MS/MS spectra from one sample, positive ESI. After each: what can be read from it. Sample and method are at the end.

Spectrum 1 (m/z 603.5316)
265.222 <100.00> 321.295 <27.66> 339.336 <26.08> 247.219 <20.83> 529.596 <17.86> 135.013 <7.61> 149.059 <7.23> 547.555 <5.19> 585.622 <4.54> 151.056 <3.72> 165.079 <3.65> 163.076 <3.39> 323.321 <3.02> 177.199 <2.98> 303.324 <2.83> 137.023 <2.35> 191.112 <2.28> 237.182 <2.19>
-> Tentative composition C39H71O4+. A better scan would help confirm this. Retention 70.5 min.

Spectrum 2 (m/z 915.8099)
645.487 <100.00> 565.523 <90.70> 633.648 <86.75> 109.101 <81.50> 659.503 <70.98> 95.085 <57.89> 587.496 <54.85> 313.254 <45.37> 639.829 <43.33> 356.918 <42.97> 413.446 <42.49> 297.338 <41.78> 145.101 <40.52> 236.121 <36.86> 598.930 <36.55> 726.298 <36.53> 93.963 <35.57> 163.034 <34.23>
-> Tentative composition C57H107N2O6+. Another ion of the same compound would help confirm this. Retention 70.6 min.

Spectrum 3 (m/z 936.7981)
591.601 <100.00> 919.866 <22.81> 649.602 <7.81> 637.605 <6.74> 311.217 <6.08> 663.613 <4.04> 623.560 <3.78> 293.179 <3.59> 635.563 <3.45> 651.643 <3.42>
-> Tentative composition C60H106NO6+. Some main peaks are unassigned, so the spectrum may be mixed. Retention 70.6 min.

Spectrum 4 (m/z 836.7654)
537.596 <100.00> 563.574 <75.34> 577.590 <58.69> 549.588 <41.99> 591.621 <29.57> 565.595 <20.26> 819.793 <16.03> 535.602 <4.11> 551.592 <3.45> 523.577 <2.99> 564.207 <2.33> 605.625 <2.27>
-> Tentative composition C52H102NO6+. Retention 70.7 min.
Assigned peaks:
- m/z 577.590 C39H77O2+
- m/z 563.574 C38H75O2+
- m/z 537.596 C37H77O+

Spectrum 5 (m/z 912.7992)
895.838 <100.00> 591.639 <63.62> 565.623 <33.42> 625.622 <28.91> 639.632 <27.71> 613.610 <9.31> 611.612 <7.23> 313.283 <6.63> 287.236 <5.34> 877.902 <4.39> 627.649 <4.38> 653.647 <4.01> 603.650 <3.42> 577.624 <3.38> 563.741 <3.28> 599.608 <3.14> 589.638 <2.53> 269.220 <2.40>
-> Tentative composition C58H106NO6+. Retention 70.8 min.

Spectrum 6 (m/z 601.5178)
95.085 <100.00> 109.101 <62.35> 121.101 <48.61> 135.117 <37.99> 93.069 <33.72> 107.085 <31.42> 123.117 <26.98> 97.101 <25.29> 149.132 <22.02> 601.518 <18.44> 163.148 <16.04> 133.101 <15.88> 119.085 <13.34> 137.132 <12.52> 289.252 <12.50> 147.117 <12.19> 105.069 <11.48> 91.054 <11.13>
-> C39H69O4+; most likely C39H70O5 as [M+H-H2O]+. No structure assigned. Retention 70.8 min.
Assigned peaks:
- m/z 601.518 C39H69O4+ precursor
- m/z 289.252 C20H33O+
- m/z 163.148 C12H19+
- m/z 149.132 C11H17+
- m/z 147.117 C11H15+
- m/z 137.132 C10H17+
- m/z 135.117 C10H15+
- m/z 133.101 C10H13+
- m/z 123.117 C9H15+
- m/z 121.101 C9H13+
- m/z 119.085 C9H11+
- m/z 109.101 C8H13+
- m/z 107.085 C8H11+
- m/z 105.069 C8H9+
- m/z 97.101 C7H13+
- m/z 95.085 C7H11+
- m/z 93.069 C7H9+
- m/z 91.054 C7H7+

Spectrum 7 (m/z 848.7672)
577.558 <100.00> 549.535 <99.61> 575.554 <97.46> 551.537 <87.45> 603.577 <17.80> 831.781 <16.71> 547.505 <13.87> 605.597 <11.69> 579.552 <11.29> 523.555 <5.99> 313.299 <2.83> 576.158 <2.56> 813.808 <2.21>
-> Tentative composition C53H102NO6+. A better scan would help confirm this. Retention 70.8 min.

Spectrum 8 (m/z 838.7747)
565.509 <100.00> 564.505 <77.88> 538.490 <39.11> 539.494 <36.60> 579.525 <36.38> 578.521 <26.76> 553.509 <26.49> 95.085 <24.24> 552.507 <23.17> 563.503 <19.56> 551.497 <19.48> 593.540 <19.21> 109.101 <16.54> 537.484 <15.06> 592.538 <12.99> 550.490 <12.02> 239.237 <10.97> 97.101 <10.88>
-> Tentative composition C52H102NO6+. What was isolated is the M+2 isotope of that ion. Retention 70.8 min.

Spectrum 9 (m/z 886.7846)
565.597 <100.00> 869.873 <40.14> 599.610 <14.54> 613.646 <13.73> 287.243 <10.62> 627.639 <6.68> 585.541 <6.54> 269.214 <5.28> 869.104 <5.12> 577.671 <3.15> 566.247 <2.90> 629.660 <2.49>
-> Tentative composition C56H104NO6+. Retention 70.9 min.

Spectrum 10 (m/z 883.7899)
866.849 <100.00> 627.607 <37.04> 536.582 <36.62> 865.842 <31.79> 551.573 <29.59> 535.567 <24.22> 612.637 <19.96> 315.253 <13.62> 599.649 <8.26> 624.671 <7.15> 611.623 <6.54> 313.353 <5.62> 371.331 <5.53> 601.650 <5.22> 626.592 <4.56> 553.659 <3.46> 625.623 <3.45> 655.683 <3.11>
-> Tentative composition C57H104NO5+. What was isolated is the M+1 isotope of that ion. Retention 71.0 min.

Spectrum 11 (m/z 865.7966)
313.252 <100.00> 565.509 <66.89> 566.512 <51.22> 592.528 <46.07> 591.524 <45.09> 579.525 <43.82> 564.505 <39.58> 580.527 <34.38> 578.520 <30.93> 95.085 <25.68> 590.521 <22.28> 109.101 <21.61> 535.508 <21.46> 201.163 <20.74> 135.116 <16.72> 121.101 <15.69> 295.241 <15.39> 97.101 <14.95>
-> Tentative composition C53H105N2O6+. Another ion of the same compound would help confirm this. Retention 71.0 min.
Assigned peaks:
- m/z 592.528 C37H70NO4+
- m/z 580.527 C36H70NO4+
- m/z 566.512 C35H68NO4+
- m/z 535.508 C35H67O3+
- m/z 313.252 C22H33O+
- m/z 295.241 C22H31+
- m/z 201.163 C15H21+
- m/z 135.116 C10H15+
- m/z 121.101 C9H13+
- m/z 109.101 C8H13+
- m/z 97.101 C7H13+
- m/z 95.085 C7H11+

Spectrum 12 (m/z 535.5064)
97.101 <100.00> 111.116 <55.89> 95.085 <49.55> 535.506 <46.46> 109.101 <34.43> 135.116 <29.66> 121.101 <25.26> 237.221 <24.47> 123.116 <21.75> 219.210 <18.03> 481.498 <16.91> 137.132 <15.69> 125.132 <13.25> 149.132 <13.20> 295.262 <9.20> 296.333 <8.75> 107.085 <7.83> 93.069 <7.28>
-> Tentative composition C35H67O3+. Retention 71.0 min.
Assigned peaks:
- m/z 535.506 C35H67O3+ precursor
- m/z 481.498 C32H65O2+ (C3H2O lost)
- m/z 295.262 C19H35O2+
- m/z 237.221 C16H29O+
- m/z 219.210 C16H27+
- m/z 149.132 C11H17+
- m/z 137.132 C10H17+
- m/z 135.116 C10H15+
- m/z 125.132 C9H17+
- m/z 123.116 C9H15+
- m/z 121.101 C9H13+
- m/z 111.116 C8H15+
- m/z 109.101 C8H13+
- m/z 107.085 C8H11+
- m/z 97.101 C7H13+
- m/z 95.085 C7H11+
- m/z 93.069 C7H9+

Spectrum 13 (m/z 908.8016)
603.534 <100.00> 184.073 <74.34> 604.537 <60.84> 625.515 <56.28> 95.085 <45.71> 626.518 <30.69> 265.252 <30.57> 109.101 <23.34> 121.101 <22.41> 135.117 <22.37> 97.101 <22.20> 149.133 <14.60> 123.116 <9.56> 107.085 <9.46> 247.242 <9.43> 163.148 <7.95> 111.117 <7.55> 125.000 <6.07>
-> Low-mass fragments fit 163.148 C12H19+, 149.133 C11H17+, 135.117 C10H15+, 123.116 C9H15+, 121.101 C9H13+, 111.117 C8H15+, 109.101 C8H13+, 107.085 C8H11+, 97.101 C7H13+, 95.085 C7H11+. Retention 71.1 min.

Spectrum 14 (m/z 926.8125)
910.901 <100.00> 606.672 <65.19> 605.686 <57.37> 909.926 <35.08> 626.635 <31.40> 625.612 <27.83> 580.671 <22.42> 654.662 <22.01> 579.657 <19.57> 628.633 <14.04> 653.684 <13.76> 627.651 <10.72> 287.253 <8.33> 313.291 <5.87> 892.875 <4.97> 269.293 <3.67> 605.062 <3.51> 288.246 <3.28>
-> Tentative composition C59H108NO6+. Retention 71.2 min.

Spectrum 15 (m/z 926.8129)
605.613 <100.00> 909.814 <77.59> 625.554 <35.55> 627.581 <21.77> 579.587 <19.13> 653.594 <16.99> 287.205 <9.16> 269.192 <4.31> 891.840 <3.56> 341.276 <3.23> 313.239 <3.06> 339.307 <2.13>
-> Tentative composition C59H108NO6+. Retention 71.2 min.
Assigned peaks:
- m/z 909.814 C59H107NO5+•
- m/z 625.554 C42H73O3+
- m/z 579.587 C42H75+

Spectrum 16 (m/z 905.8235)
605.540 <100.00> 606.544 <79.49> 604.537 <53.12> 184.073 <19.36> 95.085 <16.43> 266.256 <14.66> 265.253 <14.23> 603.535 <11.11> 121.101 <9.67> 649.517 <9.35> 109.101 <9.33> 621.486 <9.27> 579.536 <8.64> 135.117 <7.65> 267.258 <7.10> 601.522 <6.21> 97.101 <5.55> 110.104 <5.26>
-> Tentative composition C56H109N2O6+. Another ion of the same compound would help confirm this. Retention 71.3 min.
Assigned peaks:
- m/z 606.544 C38H72NO4+
- m/z 603.535 C39H71O4+
- m/z 265.253 C18H33O+
- m/z 184.073 C9H12O4+•
- m/z 135.117 C10H15+
- m/z 121.101 C9H13+
- m/z 109.101 C8H13+
- m/z 97.101 C7H13+
- m/z 95.085 C7H11+

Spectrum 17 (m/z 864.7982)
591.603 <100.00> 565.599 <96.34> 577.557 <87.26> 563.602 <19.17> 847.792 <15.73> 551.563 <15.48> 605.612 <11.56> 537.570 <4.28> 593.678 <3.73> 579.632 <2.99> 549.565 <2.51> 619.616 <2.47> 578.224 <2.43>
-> Tentative composition C54H106NO6+. A better scan would help confirm this. Retention 71.5 min.

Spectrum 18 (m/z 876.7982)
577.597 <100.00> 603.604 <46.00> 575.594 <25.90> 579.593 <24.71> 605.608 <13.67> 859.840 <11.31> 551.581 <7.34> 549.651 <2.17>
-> Ion formula C55H106NO6+; adduct and structure open. A better scan would help confirm this. Retention 71.5 min.

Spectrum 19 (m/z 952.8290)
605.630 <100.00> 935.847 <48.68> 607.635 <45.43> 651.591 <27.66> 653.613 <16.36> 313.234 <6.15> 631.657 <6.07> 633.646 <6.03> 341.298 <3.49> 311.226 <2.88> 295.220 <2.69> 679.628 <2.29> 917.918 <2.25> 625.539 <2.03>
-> Tentative composition C61H110NO6+. A better scan would help confirm this. Retention 71.5 min.

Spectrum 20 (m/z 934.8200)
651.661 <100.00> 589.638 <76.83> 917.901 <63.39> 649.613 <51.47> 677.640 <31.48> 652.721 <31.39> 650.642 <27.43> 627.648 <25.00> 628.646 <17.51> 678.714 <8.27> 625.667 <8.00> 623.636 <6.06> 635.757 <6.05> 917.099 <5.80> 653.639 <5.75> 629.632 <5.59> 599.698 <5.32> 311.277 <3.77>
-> Tentative composition C61H108NO5+. A better scan would help confirm this. Retention 71.5 min.

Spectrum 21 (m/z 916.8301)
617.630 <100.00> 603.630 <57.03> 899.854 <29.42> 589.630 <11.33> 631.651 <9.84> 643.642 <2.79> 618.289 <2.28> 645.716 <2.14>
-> Tentative composition C58H110NO6+. Retention 71.6 min.

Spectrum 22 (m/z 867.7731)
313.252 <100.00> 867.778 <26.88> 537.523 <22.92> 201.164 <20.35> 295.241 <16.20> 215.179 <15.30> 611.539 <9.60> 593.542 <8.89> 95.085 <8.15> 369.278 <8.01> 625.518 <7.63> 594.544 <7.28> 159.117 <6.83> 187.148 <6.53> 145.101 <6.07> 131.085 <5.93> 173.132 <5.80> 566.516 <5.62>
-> Tentative composition C57H103O5+. Retention 71.7 min.
Assigned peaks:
- m/z 867.778 C57H103O5+ precursor
- m/z 625.518 C41H69O4+
- m/z 611.539 C41H71O3+
- m/z 537.523 C35H69O3+
- m/z 369.278 C25H37O2+
- m/z 313.252 C22H33O+
- m/z 295.241 C22H31+
- m/z 215.179 C16H23+
- m/z 201.164 C15H21+
- m/z 187.148 C14H19+
- m/z 173.132 C13H17+
- m/z 159.117 C12H15+
- m/z 145.101 C11H13+
- m/z 131.085 C10H11+
- m/z 95.085 C7H11+

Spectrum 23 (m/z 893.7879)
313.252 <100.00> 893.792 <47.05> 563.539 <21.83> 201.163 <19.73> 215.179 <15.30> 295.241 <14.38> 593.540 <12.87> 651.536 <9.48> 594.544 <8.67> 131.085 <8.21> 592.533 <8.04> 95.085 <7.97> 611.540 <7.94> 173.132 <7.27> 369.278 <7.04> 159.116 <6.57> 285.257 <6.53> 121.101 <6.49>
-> Low-mass fragments fit 173.132 C13H17+, 159.116 C12H15+, 131.085 C10H11+, 121.101 C9H13+, 95.085 C7H11+. Retention 71.7 min.

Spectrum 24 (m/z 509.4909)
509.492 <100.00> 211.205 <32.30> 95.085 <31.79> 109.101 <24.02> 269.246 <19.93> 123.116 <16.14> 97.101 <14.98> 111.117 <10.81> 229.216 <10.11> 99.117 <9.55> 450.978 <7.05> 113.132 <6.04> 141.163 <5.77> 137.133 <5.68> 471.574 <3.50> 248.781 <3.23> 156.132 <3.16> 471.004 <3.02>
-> Tentative composition C33H65O3+. A better scan would help confirm this. Retention 71.7 min.
Assigned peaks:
- m/z 509.492 C33H65O3+ precursor
- m/z 269.246 C17H33O2+
- m/z 229.216 C14H29O2+
- m/z 211.205 C14H27O+
- m/z 141.163 C10H21+
- m/z 137.133 C10H17+
- m/z 123.116 C9H15+
- m/z 113.132 C8H17+
- m/z 111.117 C8H15+
- m/z 109.101 C8H13+
- m/z 99.117 C7H15+
- m/z 97.101 C7H13+
- m/z 95.085 C7H11+

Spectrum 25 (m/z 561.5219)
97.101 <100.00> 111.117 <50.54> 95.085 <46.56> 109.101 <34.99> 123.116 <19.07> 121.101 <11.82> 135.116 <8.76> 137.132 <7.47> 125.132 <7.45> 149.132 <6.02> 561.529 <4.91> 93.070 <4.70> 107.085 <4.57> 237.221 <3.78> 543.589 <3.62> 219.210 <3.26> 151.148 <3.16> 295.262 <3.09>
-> Formula candidates: C37H69O3+ (97% of fragment height). Under C37H69O3+: fragment formulas: 149.132 C11H17+, 137.132 C10H17+, 135.116 C10H15+, 125.132 C9H17+, 123.116 C9H15+, 121.101 C9H13+, 111.117 C8H15+, 109.101 C8H13+, 107.085 C8H11+, 97.101 C7H13+, 95.085 C7H11+, 93.070 C7H9+. Retention 71.8 min.

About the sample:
Organism or sample type: Homo sapiens
Mass spectrometer: LTQ Orbitrap Velos
Run details: treatment: MERS-CoV expressing RFP infection; time: 24 hours; material: Calu-3 2B4 cells; method: lipidomics, positive mode
Dataset: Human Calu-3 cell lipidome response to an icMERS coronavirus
